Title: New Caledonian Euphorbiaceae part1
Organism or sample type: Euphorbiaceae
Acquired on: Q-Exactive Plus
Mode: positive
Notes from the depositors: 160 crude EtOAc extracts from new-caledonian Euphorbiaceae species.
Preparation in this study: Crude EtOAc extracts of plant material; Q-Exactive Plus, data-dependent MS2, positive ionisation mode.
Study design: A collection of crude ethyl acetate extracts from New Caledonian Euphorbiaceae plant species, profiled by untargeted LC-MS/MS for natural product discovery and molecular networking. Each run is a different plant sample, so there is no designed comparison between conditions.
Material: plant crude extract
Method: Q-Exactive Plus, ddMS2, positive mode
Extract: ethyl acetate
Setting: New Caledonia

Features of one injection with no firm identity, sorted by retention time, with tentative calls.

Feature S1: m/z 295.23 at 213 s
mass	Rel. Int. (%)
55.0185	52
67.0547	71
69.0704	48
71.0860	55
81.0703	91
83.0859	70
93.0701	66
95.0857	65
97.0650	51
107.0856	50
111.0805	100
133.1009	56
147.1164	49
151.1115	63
Low-mass fragments fit 95.0857 C7H11+, 93.0701 C7H9+, 83.0859 C6H11+, 81.0703 C6H9+, 71.0860 C5H11+, 69.0704 C5H9+, 67.0547 C5H7+, 55.0185 C3H3O+.

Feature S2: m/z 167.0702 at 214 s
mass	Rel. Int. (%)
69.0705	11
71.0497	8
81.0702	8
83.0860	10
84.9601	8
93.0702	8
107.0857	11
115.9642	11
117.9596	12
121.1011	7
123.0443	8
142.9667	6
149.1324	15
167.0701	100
Low-mass fragments fit 123.0443 C7H7O2+, 107.0857 C8H11+, 93.0702 C7H9+, 83.0860 C6H11+, 81.0702 C6H9+, 71.0497 C4H7O+, 69.0705 C5H9+.

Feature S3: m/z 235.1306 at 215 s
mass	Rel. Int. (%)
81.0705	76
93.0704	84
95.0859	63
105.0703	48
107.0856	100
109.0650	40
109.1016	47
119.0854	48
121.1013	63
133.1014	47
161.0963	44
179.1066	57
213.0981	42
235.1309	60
Low-mass fragments fit 109.1016 C8H13+, 109.0650 C7H9O+, 107.0856 C8H11+, 95.0859 C7H11+, 93.0704 C7H9+, 81.0705 C6H9+.

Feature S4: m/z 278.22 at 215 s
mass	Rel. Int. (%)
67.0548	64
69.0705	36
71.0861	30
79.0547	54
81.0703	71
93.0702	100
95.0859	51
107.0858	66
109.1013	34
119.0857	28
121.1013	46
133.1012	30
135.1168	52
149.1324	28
Ion formula probably C18H29O2+. What was isolated is the M+1 isotope of that ion.

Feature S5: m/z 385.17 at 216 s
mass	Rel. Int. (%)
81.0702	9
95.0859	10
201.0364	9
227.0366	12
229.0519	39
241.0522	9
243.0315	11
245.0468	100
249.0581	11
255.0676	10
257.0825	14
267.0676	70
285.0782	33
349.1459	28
Low-mass fragments fit 95.0859 C7H11+, 81.0702 C6H9+.

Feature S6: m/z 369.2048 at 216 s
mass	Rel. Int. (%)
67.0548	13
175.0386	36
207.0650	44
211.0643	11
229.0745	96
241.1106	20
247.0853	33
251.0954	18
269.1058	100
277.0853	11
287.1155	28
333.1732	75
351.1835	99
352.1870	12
Low-mass fragments fit 67.0548 C5H7+.

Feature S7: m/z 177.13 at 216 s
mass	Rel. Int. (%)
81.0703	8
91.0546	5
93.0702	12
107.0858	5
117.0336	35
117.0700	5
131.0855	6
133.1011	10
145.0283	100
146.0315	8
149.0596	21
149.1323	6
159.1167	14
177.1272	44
No confident match or formula.

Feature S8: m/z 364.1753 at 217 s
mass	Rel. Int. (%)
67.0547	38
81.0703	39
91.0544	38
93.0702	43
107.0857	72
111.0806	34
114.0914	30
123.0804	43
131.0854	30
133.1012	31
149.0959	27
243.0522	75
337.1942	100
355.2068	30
Low-mass fragments fit 133.1012 C10H13+, 131.0854 C10H11+, 114.0914 C6H12NO+, 111.0806 C7H11O+, 107.0857 C8H11+, 93.0702 C7H9+, 91.0544 C7H7+, 81.0703 C6H9+, 67.0547 C5H7+.

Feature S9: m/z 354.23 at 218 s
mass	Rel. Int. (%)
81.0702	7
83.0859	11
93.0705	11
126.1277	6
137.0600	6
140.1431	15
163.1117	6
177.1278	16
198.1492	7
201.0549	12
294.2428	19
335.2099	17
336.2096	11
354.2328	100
Low-mass fragments fit 140.1431 C9H18N+, 126.1277 C8H16N+, 93.0705 C7H9+, 83.0859 C6H11+, 81.0702 C6H9+.

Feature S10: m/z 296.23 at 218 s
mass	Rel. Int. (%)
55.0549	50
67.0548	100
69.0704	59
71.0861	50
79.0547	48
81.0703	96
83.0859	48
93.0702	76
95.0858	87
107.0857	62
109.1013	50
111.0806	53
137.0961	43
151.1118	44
A weak lead: FA 18:3;O, C18H30O3, [M+H]+. What was isolated is the M+1 isotope of that ion.

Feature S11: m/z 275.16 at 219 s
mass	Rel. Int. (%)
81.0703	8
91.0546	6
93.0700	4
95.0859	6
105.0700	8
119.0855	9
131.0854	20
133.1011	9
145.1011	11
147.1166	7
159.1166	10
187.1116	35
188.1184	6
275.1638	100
Low-mass fragments fit 147.1166 C11H15+, 133.1011 C10H13+, 119.0855 C9H11+, 105.0700 C8H9+, 95.0859 C7H11+, 93.0700 C7H9+, 91.0546 C7H7+, 81.0703 C6H9+.

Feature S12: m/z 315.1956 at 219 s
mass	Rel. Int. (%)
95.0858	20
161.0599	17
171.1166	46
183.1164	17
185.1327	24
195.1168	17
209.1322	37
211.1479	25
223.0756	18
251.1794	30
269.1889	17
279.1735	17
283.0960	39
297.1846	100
Low-mass fragments fit 171.1166 C13H15+, 95.0858 C7H11+.

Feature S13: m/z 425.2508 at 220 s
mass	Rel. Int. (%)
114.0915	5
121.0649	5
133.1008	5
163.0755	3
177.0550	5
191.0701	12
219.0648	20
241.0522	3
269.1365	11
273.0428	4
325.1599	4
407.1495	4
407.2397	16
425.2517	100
Low-mass fragments fit 133.1008 C10H13+, 121.0649 C8H9O+, 114.0915 C6H12NO+.

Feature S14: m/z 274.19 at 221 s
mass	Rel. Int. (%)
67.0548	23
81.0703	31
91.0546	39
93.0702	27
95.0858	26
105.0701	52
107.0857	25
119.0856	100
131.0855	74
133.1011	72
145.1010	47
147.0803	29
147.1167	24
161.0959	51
Low-mass fragments fit 147.1167 C11H15+, 145.1010 C11H13+, 133.1011 C10H13+, 131.0855 C10H11+, 119.0856 C9H11+, 107.0857 C8H11+, 105.0701 C8H9+, 95.0858 C7H11+, 93.0702 C7H9+, 91.0546 C7H7+, 81.0703 C6H9+, 67.0548 C5H7+.

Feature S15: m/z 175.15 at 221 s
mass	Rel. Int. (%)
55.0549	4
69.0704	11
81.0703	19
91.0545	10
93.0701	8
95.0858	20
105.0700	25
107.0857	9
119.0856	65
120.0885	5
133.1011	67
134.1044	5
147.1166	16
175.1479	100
Low-mass fragments fit 133.1011 C10H13+, 119.0856 C9H11+, 107.0857 C8H11+, 105.0700 C8H9+, 95.0858 C7H11+, 93.0701 C7H9+, 91.0545 C7H7+, 81.0703 C6H9+, 69.0704 C5H9+, 55.0549 C4H7+.

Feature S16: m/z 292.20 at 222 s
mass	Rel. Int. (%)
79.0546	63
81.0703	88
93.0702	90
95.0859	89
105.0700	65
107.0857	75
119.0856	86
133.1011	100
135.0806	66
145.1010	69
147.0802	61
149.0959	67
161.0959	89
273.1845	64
Ion formula probably C18H27O3+. What was isolated is the M+1 isotope of that ion.

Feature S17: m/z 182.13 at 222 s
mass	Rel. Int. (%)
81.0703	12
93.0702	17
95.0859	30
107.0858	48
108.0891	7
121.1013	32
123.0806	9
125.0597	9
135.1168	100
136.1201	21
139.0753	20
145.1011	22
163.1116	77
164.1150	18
Low-mass fragments fit 135.1168 C10H15+, 123.0806 C8H11O+, 107.0858 C8H11+, 95.0859 C7H11+, 93.0702 C7H9+, 81.0703 C6H9+.

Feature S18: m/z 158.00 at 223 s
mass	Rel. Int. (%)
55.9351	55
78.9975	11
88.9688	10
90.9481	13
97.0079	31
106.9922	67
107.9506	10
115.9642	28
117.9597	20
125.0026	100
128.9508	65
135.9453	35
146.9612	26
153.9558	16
Reads as inorganic or metal-containing ion.

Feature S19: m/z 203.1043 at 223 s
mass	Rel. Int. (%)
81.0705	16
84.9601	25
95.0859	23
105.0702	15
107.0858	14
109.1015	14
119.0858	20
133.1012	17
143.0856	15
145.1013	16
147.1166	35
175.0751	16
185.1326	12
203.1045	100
Low-mass fragments fit 147.1166 C11H15+, 133.1012 C10H13+, 119.0858 C9H11+, 109.1015 C8H13+, 107.0858 C8H11+, 105.0702 C8H9+, 95.0859 C7H11+, 81.0705 C6H9+.

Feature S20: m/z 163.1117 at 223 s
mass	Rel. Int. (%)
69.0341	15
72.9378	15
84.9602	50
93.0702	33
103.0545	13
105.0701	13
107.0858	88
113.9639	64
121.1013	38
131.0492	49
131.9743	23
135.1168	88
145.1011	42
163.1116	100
Low-mass fragments fit 145.1011 C11H13+, 135.1168 C10H15+, 107.0858 C8H11+, 105.0701 C8H9+, 103.0545 C8H7+, 93.0702 C7H9+, 69.0341 C4H5O+.

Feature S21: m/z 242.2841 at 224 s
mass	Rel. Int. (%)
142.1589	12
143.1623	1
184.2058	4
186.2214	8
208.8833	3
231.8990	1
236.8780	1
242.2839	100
Low-mass fragments fit 142.1589 C9H20N+.

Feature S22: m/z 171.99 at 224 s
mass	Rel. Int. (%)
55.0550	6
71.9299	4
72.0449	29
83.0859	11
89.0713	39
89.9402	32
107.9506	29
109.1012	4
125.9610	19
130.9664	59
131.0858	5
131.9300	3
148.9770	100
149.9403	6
Reads as inorganic or metal-containing ion.

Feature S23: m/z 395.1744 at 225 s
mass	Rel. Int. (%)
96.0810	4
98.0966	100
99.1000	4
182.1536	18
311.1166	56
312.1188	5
Low-mass fragments fit 98.0966 C6H12N+.

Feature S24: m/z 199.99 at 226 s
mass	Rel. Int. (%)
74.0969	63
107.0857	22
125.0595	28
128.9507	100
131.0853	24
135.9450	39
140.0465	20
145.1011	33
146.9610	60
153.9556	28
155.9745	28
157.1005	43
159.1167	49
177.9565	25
Reads as iron adduct ion (FeC4H13O3Cl+).

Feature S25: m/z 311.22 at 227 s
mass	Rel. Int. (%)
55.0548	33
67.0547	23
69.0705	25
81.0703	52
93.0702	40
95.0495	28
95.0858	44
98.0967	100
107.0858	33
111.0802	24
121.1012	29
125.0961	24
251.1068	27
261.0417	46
Low-mass fragments fit 107.0858 C8H11+, 98.0967 C6H12N+, 95.0858 C7H11+, 95.0495 C6H7O+, 93.0702 C7H9+, 81.0703 C6H9+, 69.0705 C5H9+, 67.0547 C5H7+, 55.0548 C4H7+.

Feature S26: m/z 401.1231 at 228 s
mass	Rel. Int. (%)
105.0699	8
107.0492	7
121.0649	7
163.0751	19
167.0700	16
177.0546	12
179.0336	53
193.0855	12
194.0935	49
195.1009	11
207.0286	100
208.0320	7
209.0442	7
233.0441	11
Low-mass fragments fit 121.0649 C8H9O+, 107.0492 C7H7O+, 105.0699 C8H9+.

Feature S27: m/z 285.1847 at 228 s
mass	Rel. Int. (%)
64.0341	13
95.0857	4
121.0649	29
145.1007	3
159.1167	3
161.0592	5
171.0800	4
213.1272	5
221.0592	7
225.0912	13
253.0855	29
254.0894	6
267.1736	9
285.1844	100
Low-mass fragments fit 159.1167 C12H15+, 145.1007 C11H13+, 121.0649 C8H9O+, 95.0857 C7H11+.

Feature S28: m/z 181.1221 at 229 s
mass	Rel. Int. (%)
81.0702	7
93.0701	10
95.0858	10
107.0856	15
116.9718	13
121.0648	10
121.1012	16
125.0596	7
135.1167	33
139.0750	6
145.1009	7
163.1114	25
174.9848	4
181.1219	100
Low-mass fragments fit 135.1167 C10H15+, 107.0856 C8H11+, 95.0858 C7H11+, 93.0701 C7H9+, 81.0702 C6H9+.

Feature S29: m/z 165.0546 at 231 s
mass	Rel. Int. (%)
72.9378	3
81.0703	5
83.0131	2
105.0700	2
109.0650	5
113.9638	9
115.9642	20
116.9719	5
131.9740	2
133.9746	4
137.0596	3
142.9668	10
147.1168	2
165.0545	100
Low-mass fragments fit 109.0650 C7H9O+, 105.0700 C8H9+, 83.0131 C4H3O2+, 81.0703 C6H9+.
